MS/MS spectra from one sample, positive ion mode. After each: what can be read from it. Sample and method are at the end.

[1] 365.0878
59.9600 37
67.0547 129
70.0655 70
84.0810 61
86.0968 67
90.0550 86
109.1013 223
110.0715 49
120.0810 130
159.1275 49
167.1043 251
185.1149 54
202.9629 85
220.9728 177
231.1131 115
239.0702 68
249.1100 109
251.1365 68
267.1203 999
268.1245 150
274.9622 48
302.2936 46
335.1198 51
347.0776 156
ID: Precursor loses H2O to 347.0776. Fragments with one fitting formula: 120.0810 C8H10N+, 109.1013 C8H13+, 90.0550 C3H8NO2+, 86.0968 C5H12N+, 84.0810 C5H10N+, 70.0655 C4H8N+, 67.0547 C5H7+. No confident formula. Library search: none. tR 79 s.

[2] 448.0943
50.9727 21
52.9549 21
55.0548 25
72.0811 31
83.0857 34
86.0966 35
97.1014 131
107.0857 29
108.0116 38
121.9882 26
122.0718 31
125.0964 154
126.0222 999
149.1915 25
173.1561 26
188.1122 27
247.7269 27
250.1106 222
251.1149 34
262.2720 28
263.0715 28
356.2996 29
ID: Fragments with one fitting formula: 125.0964 C8H13O+, 97.1014 C7H13+. Ranked ion formulas (unconfirmed): C17H23ClN3O7S+ (80% of fragment height). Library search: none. tR 82 s.

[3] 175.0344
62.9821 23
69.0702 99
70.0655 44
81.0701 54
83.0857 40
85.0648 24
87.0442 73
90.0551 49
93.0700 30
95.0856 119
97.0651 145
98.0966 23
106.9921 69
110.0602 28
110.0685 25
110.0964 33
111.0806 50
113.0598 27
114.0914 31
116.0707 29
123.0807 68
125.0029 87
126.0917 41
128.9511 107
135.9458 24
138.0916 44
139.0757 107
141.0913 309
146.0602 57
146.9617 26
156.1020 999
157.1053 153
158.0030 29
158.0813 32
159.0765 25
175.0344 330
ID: No confident formula. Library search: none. tR 90 s.

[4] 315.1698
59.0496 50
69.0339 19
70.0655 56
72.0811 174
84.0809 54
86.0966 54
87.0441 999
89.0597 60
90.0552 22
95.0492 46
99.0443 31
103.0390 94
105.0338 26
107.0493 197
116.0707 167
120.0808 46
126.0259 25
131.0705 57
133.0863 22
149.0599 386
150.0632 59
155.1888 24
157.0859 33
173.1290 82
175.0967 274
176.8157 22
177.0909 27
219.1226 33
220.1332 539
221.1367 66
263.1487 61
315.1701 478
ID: Fragments with one fitting formula: 173.1290 C8H17N2O2+, 131.0705 C6H11O3+, 116.0707 C5H10NO2+, 107.0493 C7H7O+, 103.0390 C4H7O3+, 89.0597 C4H9O2+, 87.0441 C4H7O2+, 86.0966 C5H12N+, 84.0809 C5H10N+, 72.0811 C4H10N+, 70.0655 C4H8N+. Ranked ion formulas (unconfirmed): C18H23N2O3+ (83% of fragment height). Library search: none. tR 113 s.

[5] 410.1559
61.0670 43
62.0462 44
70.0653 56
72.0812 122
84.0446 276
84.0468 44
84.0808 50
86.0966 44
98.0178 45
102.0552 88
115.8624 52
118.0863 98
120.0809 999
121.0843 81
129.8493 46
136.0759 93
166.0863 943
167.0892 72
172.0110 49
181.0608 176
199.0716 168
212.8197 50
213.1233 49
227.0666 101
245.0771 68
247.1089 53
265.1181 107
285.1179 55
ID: Likely Glu-Asp-Phe, NC(CCC(=O)O)C(=O)NC(CC(=O)O)C(=O)NC(Cc1ccccc1)C(=O)O or a close isomer (C18H23N3O8, [M+H]+). Class: Polypeptides. (p = 0.72). tR 115 s.
Chance of each structure for C18H23N3O8 [M+H]+: Glu-Asp-Phe, NC(CCC(=O)O)C(=O)NC(CC(=O)O)C(=O)NC(Cc1ccccc1)C(=O)O (0.72) | other (0.28)
Annotated peaks: 265.1181 C13H17N2O4+ | 247.1089 C13H15N2O3+ | 245.0771 C9H13N2O6+ | 227.0666 C9H11N2O5+ | 213.1233 C10H17N2O3+ | 199.0716 C8H11N2O4+ | 181.0608 C8H9N2O3+ | 166.0863 C9H12NO2+ | 136.0759 C8H10NO+ | 120.0809 C8H10N+ | 118.0863 C5H12NO2+ | 102.0552 C4H8NO2+ | 86.0966 C5H12N+ | 84.0808 C5H10N+ | 84.0446 C4H6NO+ | 72.0812 C4H10N+ | 70.0653 C4H8N+

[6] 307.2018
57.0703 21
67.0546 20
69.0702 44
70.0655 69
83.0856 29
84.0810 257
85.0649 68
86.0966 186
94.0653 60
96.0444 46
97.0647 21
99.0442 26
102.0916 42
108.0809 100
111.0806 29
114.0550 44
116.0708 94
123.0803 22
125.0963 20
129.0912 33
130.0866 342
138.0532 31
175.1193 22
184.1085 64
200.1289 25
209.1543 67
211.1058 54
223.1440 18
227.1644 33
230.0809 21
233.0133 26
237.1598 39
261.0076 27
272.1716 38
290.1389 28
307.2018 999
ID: Ion formula C17H27N2O3+; adduct and structure open. A better scan would help confirm this. (p = 0.95). tR 118 s.
Annotated peaks: 307.2018 C17H27N2O3+ precursor | 237.1598 C13H21N2O2+ (loss of C4H6O) | 227.1644 C13H23O3+ (loss of C4H4N2) | 223.1440 C12H19N2O2+ (loss of C5H8O) | 209.1543 C13H21O2+ (loss of C4H6N2O) | 200.1289 C10H18NO3+ | 130.0866 C6H12NO2+ | 129.0912 C7H13O2+ | 125.0963 C8H13O+ | 123.0803 C8H11O+ | 116.0708 C5H10NO2+ | 114.0550 C5H8NO2+ | 111.0806 C7H11O+ | 108.0809 C7H10N+ | 102.0916 C5H12NO+ | 99.0442 C5H7O2+ | 97.0647 C6H9O+ | 96.0444 C5H6NO+ | 94.0653 C6H8N+ | 86.0966 C5H12N+ | 85.0649 C5H9O+ | 84.0810 C5H10N+ | 83.0856 C6H11+ | 70.0655 C4H8N+ | 69.0702 C5H9+ | 67.0546 C5H7+ | 57.0703 C4H9+

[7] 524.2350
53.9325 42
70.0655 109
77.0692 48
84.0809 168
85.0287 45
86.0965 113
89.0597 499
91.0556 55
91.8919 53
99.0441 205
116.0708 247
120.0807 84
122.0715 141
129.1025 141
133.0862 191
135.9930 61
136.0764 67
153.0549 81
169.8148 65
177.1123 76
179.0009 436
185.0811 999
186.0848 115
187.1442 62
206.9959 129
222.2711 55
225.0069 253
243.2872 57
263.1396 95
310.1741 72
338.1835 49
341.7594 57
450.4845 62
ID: Ion formula probably C22H38NO13+. A better scan would help confirm this. (p = 0.89). tR 131 s.
Annotated peaks: 185.0811 C9H13O4+ | 177.1123 C8H17O4+ | 153.0549 C8H9O3+ | 133.0862 C6H13O3+ | 99.0441 C5H7O2+ | 89.0597 C4H9O2+ | 85.0287 C4H5O2+

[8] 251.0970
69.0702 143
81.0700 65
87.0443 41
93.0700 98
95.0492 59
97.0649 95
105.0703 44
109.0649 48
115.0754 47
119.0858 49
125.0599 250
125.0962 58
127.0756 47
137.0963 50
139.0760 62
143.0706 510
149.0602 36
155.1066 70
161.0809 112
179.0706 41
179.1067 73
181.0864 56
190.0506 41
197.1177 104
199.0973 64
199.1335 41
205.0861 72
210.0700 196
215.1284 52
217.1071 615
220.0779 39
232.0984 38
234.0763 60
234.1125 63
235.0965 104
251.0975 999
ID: Fragments with one fitting formula: 143.0706 C7H11O3+, 127.0756 C7H11O2+, 105.0703 C8H9+, 69.0702 C5H9+. No confident formula. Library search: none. tR 131 s.

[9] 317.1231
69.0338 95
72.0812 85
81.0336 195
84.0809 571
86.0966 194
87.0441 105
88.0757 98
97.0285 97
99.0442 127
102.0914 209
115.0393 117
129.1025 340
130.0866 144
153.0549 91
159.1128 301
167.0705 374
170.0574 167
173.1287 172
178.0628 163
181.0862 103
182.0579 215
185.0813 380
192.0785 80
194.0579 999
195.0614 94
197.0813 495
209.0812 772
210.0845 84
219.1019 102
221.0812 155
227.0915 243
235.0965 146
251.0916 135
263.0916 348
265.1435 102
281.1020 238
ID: Precursor loses 2 H2O to 281.1020, 3 H2O to 263.0916, C5H8O4 to 185.0813. Fragments with one fitting formula: 167.0705 C9H11O3+, 159.1128 C7H15N2O2+, 153.0549 C8H9O3+, 130.0866 C6H12NO2+, 129.1025 C6H13N2O+, 115.0393 C5H7O3+, 102.0914 C5H12NO+, 99.0442 C5H7O2+, 97.0285 C5H5O2+, 88.0757 C4H10NO+, 87.0441 C4H7O2+, 86.0966 C5H12N+, 84.0809 C5H10N+, 81.0336 C5H5O+, 72.0812 C4H10N+, 69.0338 C4H5O+. No confident formula. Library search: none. tR 134 s.

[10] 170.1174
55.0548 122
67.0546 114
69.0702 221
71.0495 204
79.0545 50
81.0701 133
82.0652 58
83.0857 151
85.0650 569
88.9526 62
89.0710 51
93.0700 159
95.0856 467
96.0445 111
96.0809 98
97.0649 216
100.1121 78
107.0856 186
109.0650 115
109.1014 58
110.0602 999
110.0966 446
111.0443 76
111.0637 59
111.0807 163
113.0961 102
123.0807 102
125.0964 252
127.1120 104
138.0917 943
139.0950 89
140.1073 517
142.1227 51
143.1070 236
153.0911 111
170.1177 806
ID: Likely formula C9H15NO2 ([M+H]+, ion C9H16NO2+). (p = 0.84). tR 136 s.
Annotated peaks: 170.1177 C9H16NO2+ precursor | 153.0911 C9H13O2+ (loss of NH3) | 143.1070 C8H15O2+ (loss of HCN) | 142.1227 C8H16NO+ (loss of CO) | 140.1073 C8H14NO+ (loss of CH2O) | 138.0917 C8H12NO+ (loss of CH4O) | 127.1120 C8H15O+ (loss of HNCO) | 125.0964 C8H13O+ (loss of CH3NO) | 123.0807 C8H11O+ (loss of CH5NO) | 113.0961 C7H13O+ (loss of C2H3NO) | 111.0807 C7H11O+ (loss of C2H5NO) | 111.0443 C6H7O2+ (loss of C3H9N) | 110.0966 C7H12N+ (loss of C2H4O2) | 110.0602 C6H8NO+ (loss of C3H8O) | 109.1014 C8H13+ (loss of CH3NO2) | 109.0650 C7H9O+ (loss of C2H7NO) | 107.0856 C8H11+ (loss of CH5NO2) | 100.1121 C6H14N+ (loss of C3H2O2) | 97.0649 C6H9O+ (loss of C3H7NO) | 96.0809 C6H10N+ (loss of C3H6O2) | 96.0445 C5H6NO+ (loss of C4H10O) | 95.0856 C7H11+ (loss of C2H5NO2) | 93.0700 C7H9+ (loss of C2H7NO2) | 85.0650 C5H9O+ (loss of C4H7NO) | 83.0857 C6H11+ (loss of C3H5NO2) | 82.0652 C5H8N+ (loss of C4H8O2) | 81.0701 C6H9+ (loss of C3H7NO2) | 79.0545 C6H7+ (loss of C3H9NO2) | 71.0495 C4H7O+ (loss of C5H9NO) | 69.0702 C5H9+ | 67.0546 C5H7+ | 55.0548 C4H7+

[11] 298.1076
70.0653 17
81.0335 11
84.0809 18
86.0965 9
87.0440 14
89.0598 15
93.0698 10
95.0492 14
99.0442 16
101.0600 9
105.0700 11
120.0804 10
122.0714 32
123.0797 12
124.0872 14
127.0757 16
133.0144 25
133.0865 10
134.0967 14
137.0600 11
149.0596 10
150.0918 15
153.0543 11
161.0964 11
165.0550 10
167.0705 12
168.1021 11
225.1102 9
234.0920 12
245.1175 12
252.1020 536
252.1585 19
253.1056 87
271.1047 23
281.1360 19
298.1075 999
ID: Likely formula C17H15NO4 ([M+H]+, ion C17H16NO4+). (p = 0.79). tR 142 s.
Annotated peaks: 298.1075 C17H16NO4+ precursor | 252.1020 C16H14NO2+ (loss of CH2O2)

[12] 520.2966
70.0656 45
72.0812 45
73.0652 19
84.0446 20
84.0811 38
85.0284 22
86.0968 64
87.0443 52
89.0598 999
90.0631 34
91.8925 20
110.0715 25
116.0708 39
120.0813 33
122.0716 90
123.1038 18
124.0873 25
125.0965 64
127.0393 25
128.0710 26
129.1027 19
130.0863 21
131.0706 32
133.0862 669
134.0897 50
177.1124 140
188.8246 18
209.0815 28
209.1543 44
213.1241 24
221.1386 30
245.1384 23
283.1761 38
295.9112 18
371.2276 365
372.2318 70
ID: Likely formula C21H42O13 ([M+NH4]+, ion C21H46NO13+). (p = 0.89). tR 145 s.
Chance of each structure for C21H42O13 [M+NH4]+: OCCOCCOCCOCCOCCOCCOCCOCCOC1OCC(O)C(O)C1O (in silico) (0.10) | OCCOCCOCCOCCOCCOCCOCCOCCOC1OC(CO)C(O)C1O (in silico) (0.05) | other (0.85)
Annotated peaks: 371.2276 C16H35O9+ | 209.1543 C13H21O2+ | 177.1124 C8H17O4+ | 133.0862 C6H13O3+ | 125.0965 C8H13O+ | 89.0598 C4H9O2+ | 87.0443 C4H7O2+

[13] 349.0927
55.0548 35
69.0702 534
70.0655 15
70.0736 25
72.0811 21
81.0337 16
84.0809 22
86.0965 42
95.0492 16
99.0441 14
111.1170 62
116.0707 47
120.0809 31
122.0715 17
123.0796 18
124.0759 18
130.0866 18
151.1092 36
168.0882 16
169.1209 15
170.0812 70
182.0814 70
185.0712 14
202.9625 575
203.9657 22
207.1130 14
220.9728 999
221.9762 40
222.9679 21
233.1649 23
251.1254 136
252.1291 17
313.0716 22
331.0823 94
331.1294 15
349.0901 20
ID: Likely formula C12H22O8S ([M+Na]+, ion C12H22NaO8S+). (p = 0.85). tR 148 s.
Annotated peaks: 349.0901 C12H22NaO8S+ precursor | 331.0823 C12H20NaO7S+ (loss of H2O) | 251.1254 C12H20NaO4+ (loss of H2O4S) | 220.9728 C4H6NaO7S+ | 202.9625 C4H4NaO6S+ | 111.1170 C8H15+ | 69.0702 C5H9+

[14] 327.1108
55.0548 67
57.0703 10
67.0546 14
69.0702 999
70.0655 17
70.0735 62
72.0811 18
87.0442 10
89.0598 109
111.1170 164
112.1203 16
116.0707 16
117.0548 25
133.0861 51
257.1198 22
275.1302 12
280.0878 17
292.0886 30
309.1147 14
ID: Likely formula C12H22O8S ([M+H]+, ion C12H23O8S+). This ion alone may not settle the call. (p = 0.81). tR 149 s.
Annotated peaks: 133.0861 C6H13O3+ | 111.1170 C8H15+ | 89.0598 C4H9O2+ | 69.0702 C5H9+ | 55.0548 C4H7+

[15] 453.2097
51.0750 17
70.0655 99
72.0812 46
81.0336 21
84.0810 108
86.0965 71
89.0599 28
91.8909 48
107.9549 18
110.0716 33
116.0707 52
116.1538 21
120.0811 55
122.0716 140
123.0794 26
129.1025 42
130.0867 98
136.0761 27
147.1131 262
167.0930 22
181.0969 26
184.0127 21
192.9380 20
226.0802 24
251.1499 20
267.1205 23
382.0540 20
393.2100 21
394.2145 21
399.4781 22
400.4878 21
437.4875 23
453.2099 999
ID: Fragments with one fitting formula: 167.0930 C7H11N4O+, 147.1131 C6H15N2O2+, 136.0761 C8H10NO+, 130.0867 C6H12NO2+, 129.1025 C6H13N2O+, 122.0716 C6H8N3+, 120.0811 C8H10N+, 116.0707 C5H10NO2+, 110.0716 C5H8N3+, 89.0599 C4H9O2+, 86.0965 C5H12N+, 84.0810 C5H10N+, 81.0336 C5H5O+, 72.0812 C4H10N+, 70.0655 C4H8N+. Ranked ion formulas (unconfirmed): C19H29N6O7+ (92% of fragment height). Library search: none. tR 151 s.

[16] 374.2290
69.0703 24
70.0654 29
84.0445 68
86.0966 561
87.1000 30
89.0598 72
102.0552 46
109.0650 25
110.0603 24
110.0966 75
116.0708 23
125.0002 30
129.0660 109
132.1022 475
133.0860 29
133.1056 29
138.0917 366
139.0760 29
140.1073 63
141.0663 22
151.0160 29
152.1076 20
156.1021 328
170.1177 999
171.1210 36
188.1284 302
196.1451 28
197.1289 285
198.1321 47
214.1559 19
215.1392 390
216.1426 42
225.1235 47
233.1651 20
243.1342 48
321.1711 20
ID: Ion formula probably C17H32N3O6+. (p = 0.61). tR 152 s.
Chance of each structure for C17H31N3O6 [M+H]+: Leu-Glu-Leu, CC(C)CC(N)C(=O)NC(CCC(=O)O)C(=O)NC(CC(C)C)C(=O)O (0.07) | Glu-Ile-Leu, CCC(C)C(NC(=O)C(N)CCC(=O)O)C(=O)NC(CC(C)C)C(=O)O (0.06) | Ile-Glu-Ile, CCC(C)C(N)C(=O)NC(CCC(=O)O)C(=O)NC(C(=O)O)C(C)CC (0.06) | Leu-Glu-Ile, CCC(C)C(NC(=O)C(CCC(=O)O)NC(=O)C(N)CC(C)C)C(=O)O (0.05) | other (0.76)
Annotated peaks: 243.1342 C11H19N2O4+ | 225.1235 C11H17N2O3+ | 215.1392 C10H19N2O3+ | 197.1289 C10H17N2O2+ | 188.1284 C9H18NO3+ | 170.1177 C9H16NO2+ | 156.1021 C8H14NO2+ | 140.1073 C8H14NO+ | 138.0917 C8H12NO+ | 132.1022 C6H14NO2+ | 129.0660 C5H9N2O2+ | 110.0966 C7H12N+ | 102.0552 C4H8NO2+ | 89.0598 C4H9O2+ | 86.0966 C5H12N+ | 84.0445 C4H6NO+

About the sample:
Source: Homo sapiens
MS platform: Q Exactive
Study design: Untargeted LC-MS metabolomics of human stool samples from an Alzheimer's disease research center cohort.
Material: stool
Title: U19 Stanford ADRC Samples
